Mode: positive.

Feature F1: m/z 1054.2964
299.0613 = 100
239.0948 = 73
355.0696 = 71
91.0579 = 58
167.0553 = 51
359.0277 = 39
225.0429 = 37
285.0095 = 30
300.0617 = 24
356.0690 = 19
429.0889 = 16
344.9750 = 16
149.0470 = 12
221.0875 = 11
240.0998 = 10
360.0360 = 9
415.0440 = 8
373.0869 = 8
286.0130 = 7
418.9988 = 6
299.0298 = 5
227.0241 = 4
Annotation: Reads as siloxane background ion. Retention 6.4 min.

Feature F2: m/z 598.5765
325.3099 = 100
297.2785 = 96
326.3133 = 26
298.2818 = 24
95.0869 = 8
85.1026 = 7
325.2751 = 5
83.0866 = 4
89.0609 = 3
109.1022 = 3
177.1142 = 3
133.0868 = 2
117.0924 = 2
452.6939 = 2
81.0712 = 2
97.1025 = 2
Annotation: The ion is C37H76NO4+. Retention 6.8 min.

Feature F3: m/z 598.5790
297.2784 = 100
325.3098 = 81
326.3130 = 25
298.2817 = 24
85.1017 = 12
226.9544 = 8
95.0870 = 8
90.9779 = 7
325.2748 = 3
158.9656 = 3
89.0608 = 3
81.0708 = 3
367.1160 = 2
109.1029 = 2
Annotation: The ion is C37H76NO4+. Retention 7.7 min.

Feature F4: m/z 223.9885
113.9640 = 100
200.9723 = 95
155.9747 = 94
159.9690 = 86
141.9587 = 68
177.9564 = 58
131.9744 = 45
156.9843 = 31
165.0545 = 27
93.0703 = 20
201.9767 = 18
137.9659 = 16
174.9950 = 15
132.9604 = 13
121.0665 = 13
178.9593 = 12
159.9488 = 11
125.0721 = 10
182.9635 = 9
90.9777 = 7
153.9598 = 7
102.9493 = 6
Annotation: Reads as inorganic or metal-containing ion. Retention 2.7 min.

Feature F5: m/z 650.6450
264.2684 = 100 "C18H34N+"
236.2376 = 26 "C16H30N+"
265.2720 = 20
250.2567 = 15
632.6312 = 11
282.2836 = 9
292.3041 = 7
633.6501 = 7
252.2732 = 7
237.2435 = 3
614.6296 = 3
224.2390 = 2
Annotation: C42H84NO3+; most likely C42H83NO3 as [M+H]+. No structure assigned. A better scan would help confirm this. Retention 6.5 min.

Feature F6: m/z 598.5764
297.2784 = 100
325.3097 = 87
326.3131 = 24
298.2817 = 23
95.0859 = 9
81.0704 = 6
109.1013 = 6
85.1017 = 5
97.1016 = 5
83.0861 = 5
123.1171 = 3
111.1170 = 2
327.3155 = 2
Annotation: The ion is C37H76NO4+. Retention 6.1 min.

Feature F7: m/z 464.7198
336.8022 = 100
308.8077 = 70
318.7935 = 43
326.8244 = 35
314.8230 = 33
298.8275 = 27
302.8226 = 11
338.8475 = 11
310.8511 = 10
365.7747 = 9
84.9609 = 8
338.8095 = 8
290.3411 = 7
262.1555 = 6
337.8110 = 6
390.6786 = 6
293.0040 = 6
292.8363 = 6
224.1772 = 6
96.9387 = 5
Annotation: Reads as inorganic or metal-containing ion. Retention 7.9 min.

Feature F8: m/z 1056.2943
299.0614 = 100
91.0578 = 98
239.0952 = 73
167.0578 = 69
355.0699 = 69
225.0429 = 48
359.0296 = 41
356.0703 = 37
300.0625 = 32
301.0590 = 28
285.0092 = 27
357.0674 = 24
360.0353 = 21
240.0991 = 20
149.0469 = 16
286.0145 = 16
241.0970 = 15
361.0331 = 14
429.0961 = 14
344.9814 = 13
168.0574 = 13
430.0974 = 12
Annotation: Reads as siloxane background ion. Retention 6.4 min.

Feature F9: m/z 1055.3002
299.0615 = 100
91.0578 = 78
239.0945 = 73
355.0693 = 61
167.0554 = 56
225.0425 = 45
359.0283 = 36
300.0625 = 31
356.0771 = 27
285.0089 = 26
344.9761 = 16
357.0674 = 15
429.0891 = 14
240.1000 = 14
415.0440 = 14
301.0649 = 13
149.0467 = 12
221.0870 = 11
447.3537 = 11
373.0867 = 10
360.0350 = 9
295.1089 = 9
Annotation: Reads as siloxane background ion. Retention 6.3 min.

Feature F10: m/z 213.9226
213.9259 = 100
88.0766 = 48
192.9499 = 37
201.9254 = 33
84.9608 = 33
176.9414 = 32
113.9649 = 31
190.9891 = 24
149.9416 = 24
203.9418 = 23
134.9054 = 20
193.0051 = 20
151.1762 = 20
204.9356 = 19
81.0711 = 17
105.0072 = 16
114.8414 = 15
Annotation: Reads as inorganic or metal-containing ion. Retention 0.6 min.

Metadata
Listed for the study as a whole: Homo sapiens, environmental samples
Acquired on: Orbitrap (Q-Exactive)
Preparation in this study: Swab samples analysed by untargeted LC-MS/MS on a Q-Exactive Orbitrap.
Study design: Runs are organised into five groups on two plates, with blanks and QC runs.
Material: swab
Repository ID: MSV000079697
